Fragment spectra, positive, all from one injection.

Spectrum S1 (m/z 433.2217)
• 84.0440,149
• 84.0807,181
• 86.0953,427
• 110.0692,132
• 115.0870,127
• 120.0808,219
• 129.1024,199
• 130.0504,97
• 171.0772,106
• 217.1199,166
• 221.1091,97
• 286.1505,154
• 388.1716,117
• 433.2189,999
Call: Best ion formula, uncertain: C20H29N6O5+. This scan alone may not settle the call. It comes off at 135 s.
Chance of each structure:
N=C(N)NCCCC(NC(=O)C1CCC(=O)N1)C(=O)NC(Cc1ccccc1)C(=O)O as [M+H]+ (in silico) (9%)
Glu-Arg-Phe, NC(N)=NCCCC(NC(=O)C(N)CCC(=O)O)C(=O)NC(Cc1ccccc1)C(=O)O as [M+H-H2O]+ (3%)
something else (88%)
Peak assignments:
m/z 84.0440 C4H6NO+
m/z 84.0807 C5H10N+
m/z 86.0953 C5H12N+
m/z 115.0870 C5H11N2O+
m/z 129.1024 C6H13N2O+
m/z 130.0504 C5H8NO3+
m/z 171.0772 C10H9N3+•
m/z 286.1505 C11H20N5O4+
m/z 388.1716 C19H24N4O5+•
m/z 433.2189 C20H29N6O5+ precursor

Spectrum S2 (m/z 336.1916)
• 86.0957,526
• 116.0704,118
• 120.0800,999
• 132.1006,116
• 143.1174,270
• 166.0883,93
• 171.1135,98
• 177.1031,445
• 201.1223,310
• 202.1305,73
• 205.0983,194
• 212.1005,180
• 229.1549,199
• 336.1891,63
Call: Tentatively Gly-Leu-Phe, CC(C)CC(NC(=O)CN)C(=O)NC(Cc1ccccc1)C(=O)O or a related isomer (C17H25N3O4, [M+H]+). It comes off at 155 s.
Chance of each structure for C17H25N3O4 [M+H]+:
Gly-Leu-Phe, CC(C)CC(NC(=O)CN)C(=O)NC(Cc1ccccc1)C(=O)O (28%)
Gly-Phe-Leu, CC(C)CC(NC(=O)C(Cc1ccccc1)NC(=O)CN)C(=O)O (5%)
Gly-Phe-Ile, CCC(C)C(NC(=O)C(Cc1ccccc1)NC(=O)CN)C(=O)O (5%)
Gly-Ile-Phe, CCC(C)C(NC(=O)CN)C(=O)NC(Cc1ccccc1)C(=O)O (5%)
something else (57%)
Peak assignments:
m/z 86.0957 C5H12N+
m/z 116.0704 C5H10NO2+
m/z 132.1006 C6H14NO2+
m/z 143.1174 C7H15N2O+
m/z 171.1135 C8H15N2O2+
m/z 201.1223 C9H17N2O3+
m/z 212.1005 C9H14N3O3+
m/z 229.1549 C11H21N2O3+
m/z 336.1891 C17H26N3O4+ precursor

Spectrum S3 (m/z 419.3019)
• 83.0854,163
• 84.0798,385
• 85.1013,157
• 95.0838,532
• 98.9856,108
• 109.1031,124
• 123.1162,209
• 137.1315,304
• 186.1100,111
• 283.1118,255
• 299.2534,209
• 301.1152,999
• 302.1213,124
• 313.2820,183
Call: By mass alone: 137.1315 C10H17+, 123.1162 C9H15+, 85.1013 C6H13+, 84.0798 C5H10N+, 83.0854 C6H11+. Possible markers: 84.0798 (lysine or pipecolate immonium). No confident formula. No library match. It comes off at 442 s.

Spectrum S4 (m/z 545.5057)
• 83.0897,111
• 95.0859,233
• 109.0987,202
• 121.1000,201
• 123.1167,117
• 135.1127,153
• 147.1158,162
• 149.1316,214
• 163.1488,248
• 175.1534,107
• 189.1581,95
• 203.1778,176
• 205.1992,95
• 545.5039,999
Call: Best ion formula, uncertain: C40H65+. It comes off at 513 s.

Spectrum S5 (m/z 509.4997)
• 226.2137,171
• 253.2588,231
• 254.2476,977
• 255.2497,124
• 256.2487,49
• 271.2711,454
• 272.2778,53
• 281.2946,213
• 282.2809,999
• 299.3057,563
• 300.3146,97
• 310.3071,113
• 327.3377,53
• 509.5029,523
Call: Best ion formula, uncertain: C32H65N2O2+. This scan alone may not settle the call. It comes off at 559 s.

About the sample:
Organism listed for the study: Homo sapiens
MS platform: maXis
Setting: aerobic
Strain: Haemophilus sp. F0397
Extract: SPE, 100% methanol elution
Medium: brain heart infusion broth
Material: culture supernatant
Method: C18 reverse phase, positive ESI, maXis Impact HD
Title: HMP cultures full set
Keywords: bacteria, cultures, gut
MassIVE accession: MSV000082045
